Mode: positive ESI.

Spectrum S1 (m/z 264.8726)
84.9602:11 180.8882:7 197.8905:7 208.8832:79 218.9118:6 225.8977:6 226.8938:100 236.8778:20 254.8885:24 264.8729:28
Likely inorganic or metal-containing ion. Elutes at 854 s.

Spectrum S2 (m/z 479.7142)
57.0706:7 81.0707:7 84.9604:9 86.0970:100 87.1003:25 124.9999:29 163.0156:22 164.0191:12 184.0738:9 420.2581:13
By mass alone: 86.0970 C5H12N+, 81.0707 C6H9+, 57.0706 C4H9+. Elutes at 853 s.

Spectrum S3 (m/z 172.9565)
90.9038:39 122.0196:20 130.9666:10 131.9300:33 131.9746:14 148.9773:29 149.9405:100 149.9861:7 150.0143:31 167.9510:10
Likely inorganic or metal-containing ion. Elutes at 868 s.

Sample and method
MS platform: Q Exactive
Sample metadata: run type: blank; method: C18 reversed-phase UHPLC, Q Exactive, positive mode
Title: Lab Serum Samples - No Phree Kit 020520
